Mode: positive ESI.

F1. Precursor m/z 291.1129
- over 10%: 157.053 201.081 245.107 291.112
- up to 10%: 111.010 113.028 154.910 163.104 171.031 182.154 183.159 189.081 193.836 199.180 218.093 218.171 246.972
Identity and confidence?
Precursor loses CH2O2 to 245.107. Tentative formulas, best first: C10H19N4O4S+ (score 0.23, explains 62%). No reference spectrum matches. Elutes at 10.5 min.

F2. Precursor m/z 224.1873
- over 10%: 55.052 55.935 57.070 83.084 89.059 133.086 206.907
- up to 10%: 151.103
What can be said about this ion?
Best structure, with high confidence: Triethylene glycol monobutyl ether, CCCCOCCOCCOCCO (C10H22O4, [M+NH4]+). Some main peaks are unassigned, so the spectrum may be mixed. Elutes at 10.5 min.

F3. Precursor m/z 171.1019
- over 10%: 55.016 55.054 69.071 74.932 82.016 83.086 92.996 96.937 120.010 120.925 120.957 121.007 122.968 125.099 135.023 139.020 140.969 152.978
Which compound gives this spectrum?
Ion C9H15O3+, likely [M+H]+ of C9H14O3; structure open. Some main peaks are unassigned, so the spectrum may be mixed. Elutes at 10.6 min.

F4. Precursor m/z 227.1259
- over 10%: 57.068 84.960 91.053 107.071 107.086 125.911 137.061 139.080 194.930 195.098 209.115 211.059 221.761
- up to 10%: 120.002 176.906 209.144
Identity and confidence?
Ion formula probably C10H20NaO4+. Elutes at 10.7 min.

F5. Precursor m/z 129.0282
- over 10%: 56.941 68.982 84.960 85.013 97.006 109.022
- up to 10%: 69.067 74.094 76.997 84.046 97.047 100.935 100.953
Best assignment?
Likely inorganic or metal-containing ion. This scan alone may not settle the call. (p = 0.67). Elutes at 10.8 min.

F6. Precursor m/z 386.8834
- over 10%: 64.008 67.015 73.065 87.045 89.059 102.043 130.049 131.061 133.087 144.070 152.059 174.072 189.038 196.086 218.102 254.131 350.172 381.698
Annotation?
Formula: undetermined. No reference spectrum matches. Elutes at 11.5 min.

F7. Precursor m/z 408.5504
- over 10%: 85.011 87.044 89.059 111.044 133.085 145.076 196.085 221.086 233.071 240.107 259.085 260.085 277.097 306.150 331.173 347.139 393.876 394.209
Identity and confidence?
Formula: undetermined. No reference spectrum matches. Elutes at 11.6 min.

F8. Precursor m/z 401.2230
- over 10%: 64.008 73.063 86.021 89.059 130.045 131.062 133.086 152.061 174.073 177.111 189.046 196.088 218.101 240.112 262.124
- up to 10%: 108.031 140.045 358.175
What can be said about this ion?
Formula: undetermined. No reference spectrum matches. Elutes at 11.6 min.

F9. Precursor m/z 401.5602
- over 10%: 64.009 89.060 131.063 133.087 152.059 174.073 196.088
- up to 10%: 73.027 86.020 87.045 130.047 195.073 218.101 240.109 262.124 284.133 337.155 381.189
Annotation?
Formula: undetermined. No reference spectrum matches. Elutes at 11.6 min.

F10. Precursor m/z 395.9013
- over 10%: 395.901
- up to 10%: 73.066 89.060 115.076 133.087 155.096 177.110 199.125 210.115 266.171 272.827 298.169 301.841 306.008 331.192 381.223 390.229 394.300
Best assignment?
Formula: undetermined. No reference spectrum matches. Elutes at 11.6 min.

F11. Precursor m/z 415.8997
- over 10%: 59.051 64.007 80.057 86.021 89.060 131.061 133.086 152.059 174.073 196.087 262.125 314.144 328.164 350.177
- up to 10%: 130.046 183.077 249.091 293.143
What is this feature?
Formula: undetermined. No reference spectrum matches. Elutes at 11.6 min.

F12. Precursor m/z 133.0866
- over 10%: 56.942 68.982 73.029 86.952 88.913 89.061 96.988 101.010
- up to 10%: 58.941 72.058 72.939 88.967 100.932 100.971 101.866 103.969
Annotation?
Ion C6H13O3+, likely [M+H]+ of C6H12O3; structure open. Some main peaks are unassigned, so the spectrum may be mixed. Elutes at 11.8 min.

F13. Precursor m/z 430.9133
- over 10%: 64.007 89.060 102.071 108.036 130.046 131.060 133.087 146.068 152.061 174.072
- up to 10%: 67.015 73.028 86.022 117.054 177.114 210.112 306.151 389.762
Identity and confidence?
Formula: undetermined. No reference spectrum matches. Elutes at 11.8 min.

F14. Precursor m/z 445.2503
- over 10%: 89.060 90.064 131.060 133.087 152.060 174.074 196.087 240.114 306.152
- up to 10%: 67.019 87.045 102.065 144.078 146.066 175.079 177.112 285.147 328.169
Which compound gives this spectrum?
Formula: undetermined. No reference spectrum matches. Elutes at 11.8 min.

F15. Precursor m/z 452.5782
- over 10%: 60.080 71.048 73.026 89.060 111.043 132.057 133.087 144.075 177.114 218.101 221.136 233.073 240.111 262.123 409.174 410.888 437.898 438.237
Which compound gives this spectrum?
Formula: undetermined. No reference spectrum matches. Elutes at 11.8 min.

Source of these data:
Species: Mus musculus
Instrument: 6545 Q-TOF LC/MS
Material: bronchoalveolar lavage fluid
Extract: chloroform-methanol-water (1:3:1)
Treatment: LPS, no vesicle treatment
Latitude and longitude as deposited: 40.00 N, 83.02 W
Health: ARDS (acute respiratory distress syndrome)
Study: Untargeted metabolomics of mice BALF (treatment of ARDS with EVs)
